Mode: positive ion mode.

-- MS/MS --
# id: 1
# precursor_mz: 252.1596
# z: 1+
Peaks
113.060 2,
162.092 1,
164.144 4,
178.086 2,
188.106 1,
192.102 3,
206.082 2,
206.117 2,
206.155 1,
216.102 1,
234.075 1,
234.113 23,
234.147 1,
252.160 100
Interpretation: Best ion formula, uncertain: C14H22NO3+. Observed at 122 s.

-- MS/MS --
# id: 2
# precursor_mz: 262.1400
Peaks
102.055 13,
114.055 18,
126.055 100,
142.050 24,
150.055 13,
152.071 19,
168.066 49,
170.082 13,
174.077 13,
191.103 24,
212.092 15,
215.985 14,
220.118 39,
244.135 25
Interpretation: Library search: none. No formula scored well. Small ions: 174.077 C7H12NO4+, 170.082 C8H12NO3+, 168.066 C8H10NO3+, 152.071 C8H10NO2+, 142.050 C6H8NO3+, 126.055 C6H8NO2+, 114.055 C5H8NO2+, 102.055 C4H8NO2+. Observed at 120 s.

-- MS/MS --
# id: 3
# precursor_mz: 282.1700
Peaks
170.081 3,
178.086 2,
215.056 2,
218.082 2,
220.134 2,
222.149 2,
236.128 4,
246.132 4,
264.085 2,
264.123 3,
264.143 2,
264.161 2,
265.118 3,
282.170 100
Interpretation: C15H24NO4+; most likely C15H23NO4 as [M+H]+. No structure assigned. Observed at 115 s.

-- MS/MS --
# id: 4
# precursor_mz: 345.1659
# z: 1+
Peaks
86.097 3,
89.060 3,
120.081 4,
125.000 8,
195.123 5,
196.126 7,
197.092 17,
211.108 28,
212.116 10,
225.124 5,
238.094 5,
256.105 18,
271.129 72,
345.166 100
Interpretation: C15H25N2O7+; most likely C15H24N2O7 as [M+H]+. No structure assigned. Class: Carboxylic acids and derivatives. Confidence 0.86. Observed at 127 s.
Assigned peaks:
- m/z 86.097 C5H12N+
- m/z 89.060 C4H9O2+
- m/z 120.081 C8H10N+
- m/z 195.123 C8H19O5+
- m/z 197.092 C9H13N2O3+
- m/z 211.108 C10H15N2O3+
- m/z 212.116 C10H16N2O3+•
- m/z 225.124 C11H17N2O3+
- m/z 256.105 C11H16N2O5+•
- m/z 271.129 C12H19N2O5+ loss of C3H6O2
- m/z 345.166 C15H25N2O7+ precursor

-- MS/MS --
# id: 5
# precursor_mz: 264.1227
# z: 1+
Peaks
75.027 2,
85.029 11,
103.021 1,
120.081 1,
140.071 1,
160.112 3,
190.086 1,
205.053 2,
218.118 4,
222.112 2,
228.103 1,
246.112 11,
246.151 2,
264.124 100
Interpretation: Best ion formula, uncertain: C14H18NO4+. A better scan would help confirm this. Confidence 0.89. Observed at 119 s.
Assigned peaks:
- m/z 85.029 C4H5O2+
- m/z 120.081 C8H10N+
- m/z 140.071 C7H10NO2+
- m/z 160.112 C11H14N+
- m/z 190.086 C11H12NO2+ loss of C3H6O2
- m/z 218.118 C13H16NO2+ loss of CH2O2
- m/z 222.112 C12H16NO3+ loss of C2H2O
- m/z 228.103 C14H14NO2+ loss of 2 H2O
- m/z 246.112 C14H16NO3+ loss of H2O
- m/z 264.124 C14H18NO4+ precursor

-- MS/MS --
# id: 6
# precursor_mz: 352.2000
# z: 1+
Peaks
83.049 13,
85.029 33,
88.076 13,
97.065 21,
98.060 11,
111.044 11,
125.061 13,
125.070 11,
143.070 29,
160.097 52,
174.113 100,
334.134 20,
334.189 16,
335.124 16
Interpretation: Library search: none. No formula scored well. Neutral losses: H2O to 334.189. Small ions: 174.113 C8H16NO3+, 160.097 C7H14NO3+, 143.070 C7H11O3+, 111.044 C6H7O2+, 98.060 C5H8NO+, 97.065 C6H9O+, 88.076 C4H10NO+, 85.029 C4H5O2+, 83.049 C5H7O+. Observed at 141 s.

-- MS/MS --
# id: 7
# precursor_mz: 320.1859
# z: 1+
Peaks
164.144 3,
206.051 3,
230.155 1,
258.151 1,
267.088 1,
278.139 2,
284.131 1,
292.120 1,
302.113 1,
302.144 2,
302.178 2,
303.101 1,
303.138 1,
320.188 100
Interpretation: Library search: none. No formula scored well. Neutral losses: C3H6 to 278.139. Small ions: 164.144 C11H18N+. Observed at 138 s.

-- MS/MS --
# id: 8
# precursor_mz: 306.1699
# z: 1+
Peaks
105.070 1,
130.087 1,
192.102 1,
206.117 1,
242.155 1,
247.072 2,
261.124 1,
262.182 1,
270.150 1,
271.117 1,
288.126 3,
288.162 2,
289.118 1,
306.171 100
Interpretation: Composition C17H24NO4+; not identified further. A better scan would help confirm this. Observed at 119 s.

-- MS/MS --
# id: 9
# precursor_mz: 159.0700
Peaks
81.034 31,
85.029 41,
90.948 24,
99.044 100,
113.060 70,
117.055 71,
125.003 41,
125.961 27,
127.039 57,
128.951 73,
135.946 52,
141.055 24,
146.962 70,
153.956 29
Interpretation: Reads as inorganic or metal-containing ion. A better scan would help confirm this. Confidence 0.78. Observed at 134 s.

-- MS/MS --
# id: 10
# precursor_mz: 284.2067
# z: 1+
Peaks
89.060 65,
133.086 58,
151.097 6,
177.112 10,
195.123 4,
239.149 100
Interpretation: Tentatively 3,6,9,12,15-Pentaoxaheptadecan-1-ol, CCOCCOCCOCCOCCOCCO (C12H26O6, [M+NH4]+). Class: Organooxygen compounds. Confidence 0.55. Observed at 141 s.
Assigned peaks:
- m/z 89.060 C4H9O2+
- m/z 133.086 C6H13O3+
- m/z 151.097 C6H15O4+
- m/z 195.123 C8H19O5+ loss of C4H11NO
- m/z 239.149 C10H23O6+ loss of C2H7N
Possible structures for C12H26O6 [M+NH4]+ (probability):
- 3,6,9,12,15-Pentaoxaheptadecan-1-ol, CCOCCOCCOCCOCCOCCO 0.55
- not listed 0.45

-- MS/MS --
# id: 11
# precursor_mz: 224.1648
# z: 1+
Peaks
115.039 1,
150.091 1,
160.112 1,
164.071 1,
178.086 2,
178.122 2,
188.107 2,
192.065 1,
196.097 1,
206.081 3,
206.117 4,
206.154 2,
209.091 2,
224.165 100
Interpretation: Best ion formula, uncertain: C13H22NO2+. Observed at 129 s.

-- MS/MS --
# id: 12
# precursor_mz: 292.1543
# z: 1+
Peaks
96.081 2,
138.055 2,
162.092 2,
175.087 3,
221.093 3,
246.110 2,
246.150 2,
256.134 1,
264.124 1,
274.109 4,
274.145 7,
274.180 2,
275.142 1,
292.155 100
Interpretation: Best ion formula, uncertain: C16H22NO4+. Confidence 0.88. Observed at 129 s.
Assigned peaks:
- m/z 96.081 C6H10N+
- m/z 138.055 C7H8NO2+
- m/z 162.092 C10H12NO+
- m/z 246.150 C15H20NO2+ loss of CH2O2
- m/z 256.134 C16H18NO2+ loss of 2 H2O
- m/z 264.124 C14H18NO4+ loss of C2H4
- m/z 274.145 C16H20NO3+ loss of H2O
- m/z 292.155 C16H22NO4+ precursor

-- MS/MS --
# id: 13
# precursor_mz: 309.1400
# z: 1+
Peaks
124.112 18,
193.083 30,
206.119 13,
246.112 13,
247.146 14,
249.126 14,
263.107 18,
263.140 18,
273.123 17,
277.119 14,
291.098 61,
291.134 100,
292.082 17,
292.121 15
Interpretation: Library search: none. No formula scored well. Small ions: 124.112 C8H14N+. Observed at 130 s.

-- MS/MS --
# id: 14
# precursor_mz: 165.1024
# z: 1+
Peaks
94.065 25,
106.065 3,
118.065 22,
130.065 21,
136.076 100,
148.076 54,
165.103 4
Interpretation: Likely Kynuramine, NCCC(=O)c1ccccc1N (C9H12N2O, [M+H]+). Class: Organooxygen compounds. Confidence 0.80. Observed at 116 s.
Assigned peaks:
- m/z 94.065 C6H8N+ (piece *c1ccccc1N)
- m/z 118.065 C8H8N+ loss of CH5NO
- m/z 130.065 C9H8N+ loss of H2O + NH3
- m/z 136.076 C8H10NO+ loss of CH3N
- m/z 148.076 C9H10NO+ loss of NH3
- m/z 165.103 C9H13N2O+ precursor
Possible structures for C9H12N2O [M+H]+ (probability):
- Kynuramine, NCCC(=O)c1ccccc1N 0.80
- not listed 0.20

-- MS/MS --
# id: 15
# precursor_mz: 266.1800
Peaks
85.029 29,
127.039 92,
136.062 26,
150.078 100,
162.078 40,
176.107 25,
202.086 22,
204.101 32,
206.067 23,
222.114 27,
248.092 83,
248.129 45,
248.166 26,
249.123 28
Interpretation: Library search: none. No formula scored well. Observed at 128 s.

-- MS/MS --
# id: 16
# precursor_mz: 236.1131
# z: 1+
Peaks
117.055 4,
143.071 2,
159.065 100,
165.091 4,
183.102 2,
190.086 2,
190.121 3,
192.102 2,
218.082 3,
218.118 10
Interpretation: Likely triacetin, CC(=O)OCC(COC(C)=O)OC(C)=O (C9H14O6, [M+NH4]+). Confidence 0.81. Observed at 121 s.
Assigned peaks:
- m/z 159.065 C7H11O4+ loss of C2H7NO2
Possible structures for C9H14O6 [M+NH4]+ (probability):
- triacetin, CC(=O)OCC(COC(C)=O)OC(C)=O 0.81
- 1,1-diacetyloxypropan-2-yl acetate, CC(=O)OC(C)C(OC(C)=O)OC(C)=O 0.04
- not listed 0.15

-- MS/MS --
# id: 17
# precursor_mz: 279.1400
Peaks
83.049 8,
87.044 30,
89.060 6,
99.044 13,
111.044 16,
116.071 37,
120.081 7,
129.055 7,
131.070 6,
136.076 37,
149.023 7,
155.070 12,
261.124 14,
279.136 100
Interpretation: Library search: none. No formula scored well. Small ions: 111.044 C6H7O2+, 99.044 C5H7O2+, 89.060 C4H9O2+, 87.044 C4H7O2+, 83.049 C5H7O+. Observed at 128 s.

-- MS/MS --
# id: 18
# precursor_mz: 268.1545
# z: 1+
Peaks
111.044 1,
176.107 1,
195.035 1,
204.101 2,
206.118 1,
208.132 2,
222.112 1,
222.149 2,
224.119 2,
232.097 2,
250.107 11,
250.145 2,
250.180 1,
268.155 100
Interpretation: Composition C14H22NO4+; not identified further. Observed at 111 s.

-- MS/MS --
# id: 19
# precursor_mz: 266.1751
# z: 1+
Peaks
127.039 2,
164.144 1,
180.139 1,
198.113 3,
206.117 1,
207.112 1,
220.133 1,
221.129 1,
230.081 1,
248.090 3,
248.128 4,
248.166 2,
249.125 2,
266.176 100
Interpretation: Best ion formula, uncertain: C15H24NO3+. Confidence 0.89. Observed at 135 s.
Assigned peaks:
- m/z 127.039 C6H7O3+
- m/z 164.144 C11H18N+
- m/z 180.139 C11H18NO+ loss of C4H6O2
- m/z 198.113 C10H16NO3+ loss of C5H8
- m/z 206.117 C12H16NO2+ loss of C3H8O
- m/z 220.133 C13H18NO2+ loss of C2H6O
- m/z 248.166 C15H22NO2+ loss of H2O
- m/z 266.176 C15H24NO3+ precursor

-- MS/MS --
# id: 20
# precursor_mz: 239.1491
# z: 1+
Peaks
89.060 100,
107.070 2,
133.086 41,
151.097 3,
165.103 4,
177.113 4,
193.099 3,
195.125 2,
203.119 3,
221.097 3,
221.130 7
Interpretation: Likely pentaethylene glycol, OCCOCCOCCOCCOCCO (C10H22O6, [M+H]+). Class: Organooxygen compounds. Confidence 0.83. Observed at 133 s.
Assigned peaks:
- m/z 89.060 C4H9O2+ (piece *CCOCCO)
- m/z 133.086 C6H13O3+ (piece *CCOCCOCCO)
Possible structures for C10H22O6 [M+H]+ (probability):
- pentaethylene glycol, OCCOCCOCCOCCOCCO 0.83
- not listed 0.17

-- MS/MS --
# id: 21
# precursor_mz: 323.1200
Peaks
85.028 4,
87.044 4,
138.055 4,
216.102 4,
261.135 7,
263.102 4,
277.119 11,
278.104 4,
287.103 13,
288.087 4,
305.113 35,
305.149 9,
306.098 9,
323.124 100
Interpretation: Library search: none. No formula scored well. Small ions: 138.055 C7H8NO2+, 87.044 C4H7O2+, 85.028 C4H5O2+. Observed at 118 s.

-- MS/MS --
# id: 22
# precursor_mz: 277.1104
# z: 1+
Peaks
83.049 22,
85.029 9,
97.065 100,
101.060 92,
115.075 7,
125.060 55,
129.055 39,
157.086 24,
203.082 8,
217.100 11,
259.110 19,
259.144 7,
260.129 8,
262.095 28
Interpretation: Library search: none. Ranked ion formulas (unconfirmed): C12H21O5S+ 0.44. Small ions: 157.086 C8H13O3+, 129.055 C6H9O3+, 125.060 C7H9O2+, 115.075 C6H11O2+, 101.060 C5H9O2+, 97.065 C6H9O+, 85.029 C4H5O2+, 83.049 C5H7O+. Observed at 115 s.

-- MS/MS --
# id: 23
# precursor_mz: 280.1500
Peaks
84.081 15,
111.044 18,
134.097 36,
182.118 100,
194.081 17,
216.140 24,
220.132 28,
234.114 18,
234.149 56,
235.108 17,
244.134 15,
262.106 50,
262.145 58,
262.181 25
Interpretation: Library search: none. No formula scored well. Small ions: 134.097 C9H12N+, 84.081 C5H10N+. Observed at 114 s.

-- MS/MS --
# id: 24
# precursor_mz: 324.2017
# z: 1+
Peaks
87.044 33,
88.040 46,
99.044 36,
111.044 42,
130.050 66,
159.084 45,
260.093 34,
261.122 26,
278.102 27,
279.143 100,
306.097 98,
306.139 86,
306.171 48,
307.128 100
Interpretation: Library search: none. No formula scored well. Neutral losses: C2H7N to 279.143. Small ions: 111.044 C6H7O2+, 99.044 C5H7O2+, 88.040 C3H6NO2+, 87.044 C4H7O2+. Observed at 132 s.

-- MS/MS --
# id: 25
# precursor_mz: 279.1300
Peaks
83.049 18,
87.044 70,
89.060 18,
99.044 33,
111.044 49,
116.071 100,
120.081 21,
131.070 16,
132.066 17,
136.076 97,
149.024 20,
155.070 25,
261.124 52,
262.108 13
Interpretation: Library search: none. Ranked ion formulas (unconfirmed): C9H19N4O6+ 0.35. Small ions: 155.070 C8H11O3+, 136.076 C8H10NO+, 132.066 C5H10NO3+, 131.070 C6H11O3+, 120.081 C8H10N+, 116.071 C5H10NO2+, 111.044 C6H7O2+, 99.044 C5H7O2+, 89.060 C4H9O2+, 87.044 C4H7O2+, 83.049 C5H7O+. Observed at 127 s.

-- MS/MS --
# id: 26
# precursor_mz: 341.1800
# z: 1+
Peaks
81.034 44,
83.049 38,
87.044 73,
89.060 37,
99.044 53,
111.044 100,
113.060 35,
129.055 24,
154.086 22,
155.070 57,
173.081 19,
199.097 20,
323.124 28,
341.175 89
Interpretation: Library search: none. Ranked ion formulas (unconfirmed): C14H29O9+ 0.09. Small ions: 173.081 C8H13O4+, 155.070 C8H11O3+, 154.086 C8H12NO2+, 129.055 C6H9O3+, 113.060 C6H9O2+, 111.044 C6H7O2+, 99.044 C5H7O2+, 89.060 C4H9O2+, 87.044 C4H7O2+, 83.049 C5H7O+, 81.034 C5H5O+. Observed at 123 s.

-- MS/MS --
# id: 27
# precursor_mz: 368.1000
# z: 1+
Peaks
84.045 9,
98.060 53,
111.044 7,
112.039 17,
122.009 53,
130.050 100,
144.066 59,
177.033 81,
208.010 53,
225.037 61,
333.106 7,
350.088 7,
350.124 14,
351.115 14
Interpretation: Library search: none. Ranked ion formulas (unconfirmed): C17H22NO4S2+ 0.14. Small ions: 144.066 C6H10NO3+, 130.050 C5H8NO3+, 112.039 C5H6NO2+, 111.044 C6H7O2+, 98.060 C5H8NO+, 84.045 C4H6NO+. Observed at 126 s.

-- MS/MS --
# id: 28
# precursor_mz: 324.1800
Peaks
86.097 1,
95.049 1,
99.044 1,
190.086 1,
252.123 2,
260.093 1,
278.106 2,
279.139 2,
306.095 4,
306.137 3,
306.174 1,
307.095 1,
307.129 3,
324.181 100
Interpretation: Best ion formula, uncertain: C17H26NO5+. This ion alone may not settle the call. Observed at 117 s.

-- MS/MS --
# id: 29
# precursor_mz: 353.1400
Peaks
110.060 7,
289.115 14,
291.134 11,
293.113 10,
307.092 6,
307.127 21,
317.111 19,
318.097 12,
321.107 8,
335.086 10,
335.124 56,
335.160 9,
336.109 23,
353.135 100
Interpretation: Reads as metal adduct ion. Confidence 0.64. Observed at 118 s.

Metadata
Source given for the study: environmental samples
MS platform: Q Exactive
Study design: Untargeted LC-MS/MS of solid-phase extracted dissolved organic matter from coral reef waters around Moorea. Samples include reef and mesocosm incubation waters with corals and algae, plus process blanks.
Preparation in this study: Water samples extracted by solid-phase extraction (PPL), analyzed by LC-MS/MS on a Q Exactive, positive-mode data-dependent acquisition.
Setting: coral reef, Moorea
Material: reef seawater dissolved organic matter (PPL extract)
Extract: solid-phase extraction (PPL)
Study: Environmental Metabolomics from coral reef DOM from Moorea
